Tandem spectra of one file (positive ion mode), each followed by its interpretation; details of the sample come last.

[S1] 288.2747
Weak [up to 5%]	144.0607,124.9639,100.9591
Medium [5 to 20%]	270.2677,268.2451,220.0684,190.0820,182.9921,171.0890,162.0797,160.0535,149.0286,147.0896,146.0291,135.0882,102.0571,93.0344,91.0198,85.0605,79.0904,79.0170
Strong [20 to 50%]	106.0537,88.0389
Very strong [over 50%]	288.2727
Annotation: Fragments with one fitting formula: 88.0389 C3H6NO2+. Formula: undetermined. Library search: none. Retention time: 4.5 min.

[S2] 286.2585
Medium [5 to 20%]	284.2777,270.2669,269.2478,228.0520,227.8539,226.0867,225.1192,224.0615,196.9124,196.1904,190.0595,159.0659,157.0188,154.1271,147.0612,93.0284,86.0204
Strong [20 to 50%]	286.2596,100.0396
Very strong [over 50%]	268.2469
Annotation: Losses from the precursor: H2O to 268.2469. Formula: undetermined. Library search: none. Retention time: 4.9 min.

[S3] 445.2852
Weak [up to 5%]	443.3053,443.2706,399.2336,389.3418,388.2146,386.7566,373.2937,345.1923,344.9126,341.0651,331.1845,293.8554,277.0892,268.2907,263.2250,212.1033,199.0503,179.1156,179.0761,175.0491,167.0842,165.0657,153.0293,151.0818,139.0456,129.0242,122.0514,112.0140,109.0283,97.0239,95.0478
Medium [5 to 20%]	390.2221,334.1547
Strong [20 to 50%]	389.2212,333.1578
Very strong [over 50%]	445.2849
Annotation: Losses from the precursor: C4H8 to 389.2212. Fragments with one fitting formula: 153.0293 C6H5N2O3+. Formula: undetermined. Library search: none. Retention time: 6.7 min.

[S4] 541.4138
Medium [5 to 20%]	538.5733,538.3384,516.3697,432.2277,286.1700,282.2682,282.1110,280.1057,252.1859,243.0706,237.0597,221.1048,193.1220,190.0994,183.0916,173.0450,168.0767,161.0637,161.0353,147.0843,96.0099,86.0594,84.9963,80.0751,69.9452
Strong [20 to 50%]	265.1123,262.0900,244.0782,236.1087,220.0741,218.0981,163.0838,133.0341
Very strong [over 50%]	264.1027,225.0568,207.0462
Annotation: Fragments with one fitting formula: 86.0594 C4H8NO+. Formula: undetermined. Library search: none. Retention time: 6.8 min.

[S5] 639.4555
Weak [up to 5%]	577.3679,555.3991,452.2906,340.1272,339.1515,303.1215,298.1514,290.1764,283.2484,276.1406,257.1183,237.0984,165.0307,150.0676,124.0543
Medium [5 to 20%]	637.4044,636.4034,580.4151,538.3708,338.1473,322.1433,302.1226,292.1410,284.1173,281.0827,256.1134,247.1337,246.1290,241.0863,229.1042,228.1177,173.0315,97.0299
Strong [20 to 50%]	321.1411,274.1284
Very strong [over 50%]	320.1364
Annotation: Candidate ion formulas, none certain: C35H63N2O8+, score 0.13. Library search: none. Retention time: 6.8 min.

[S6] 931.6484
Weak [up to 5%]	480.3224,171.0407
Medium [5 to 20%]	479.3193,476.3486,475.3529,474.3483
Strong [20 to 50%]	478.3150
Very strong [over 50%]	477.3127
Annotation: Ion formula probably C52H92NaO12+. Confidence 0.66. Retention time: 7.2 min.
Peaks:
  171.0407 = C9H8NaO2+
  475.3529 = C31H48NaO2+

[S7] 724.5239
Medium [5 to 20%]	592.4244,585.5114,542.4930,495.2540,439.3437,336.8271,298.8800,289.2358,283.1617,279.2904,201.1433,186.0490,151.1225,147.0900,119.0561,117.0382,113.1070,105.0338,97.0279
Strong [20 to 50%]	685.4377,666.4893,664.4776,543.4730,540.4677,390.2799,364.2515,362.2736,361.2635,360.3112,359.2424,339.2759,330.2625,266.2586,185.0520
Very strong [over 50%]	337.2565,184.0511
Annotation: Fragments with one fitting formula: 151.1225 C9H15N2+, 113.1070 C6H13N2+. Candidate ion formulas, none certain: C39H76NNaO7P+, score 0.22. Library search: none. Retention time: 7.5 min.

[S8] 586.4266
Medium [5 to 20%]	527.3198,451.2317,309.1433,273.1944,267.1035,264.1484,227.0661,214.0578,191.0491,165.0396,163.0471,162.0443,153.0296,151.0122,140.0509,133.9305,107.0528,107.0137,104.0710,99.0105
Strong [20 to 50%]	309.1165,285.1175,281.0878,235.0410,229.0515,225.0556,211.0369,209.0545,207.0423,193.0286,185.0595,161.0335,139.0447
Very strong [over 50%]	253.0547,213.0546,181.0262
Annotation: Fragments with one fitting formula: 104.0710 C4H10NO2+. Formula: undetermined. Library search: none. Retention time: 7.6 min.

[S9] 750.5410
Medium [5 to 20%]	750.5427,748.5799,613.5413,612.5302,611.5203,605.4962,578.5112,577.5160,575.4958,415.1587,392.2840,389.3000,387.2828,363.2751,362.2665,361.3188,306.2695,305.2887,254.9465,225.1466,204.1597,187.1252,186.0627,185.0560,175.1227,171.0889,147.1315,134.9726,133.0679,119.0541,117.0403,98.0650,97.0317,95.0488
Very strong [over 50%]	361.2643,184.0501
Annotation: Tentatively the lipid PA O-40:7 (C43H73O7P, [M+NH4]+). Confidence 0.58. Retention time: 7.6 min.
Peaks:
  95.0488 = C6H7O+
  204.1597 = C10H22NO3+
  577.5160 = C37H69O4+
  578.5112 = C36H68NO4+
  605.4962 = C41H65O3+
  750.5427 = C43H77NO7P+ precursor

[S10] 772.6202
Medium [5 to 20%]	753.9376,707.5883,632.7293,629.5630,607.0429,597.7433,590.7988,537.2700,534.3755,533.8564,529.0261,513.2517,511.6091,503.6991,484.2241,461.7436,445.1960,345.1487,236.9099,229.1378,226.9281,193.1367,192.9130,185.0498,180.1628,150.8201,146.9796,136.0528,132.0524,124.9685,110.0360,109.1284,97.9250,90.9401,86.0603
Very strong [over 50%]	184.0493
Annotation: Tentatively the lipid PC 36:0 (C44H88NO8P, [M+H-H2O]+). Much of the strong signal is not assigned to this ion. Retention time: 7.8 min.

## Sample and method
Source: Homo sapiens
Mass spectrometer: maXis
Material: sputum
Method: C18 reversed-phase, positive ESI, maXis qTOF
Project: Cross Sectional CF Sputum Samples
Tags: cystic fibrosis, sputum
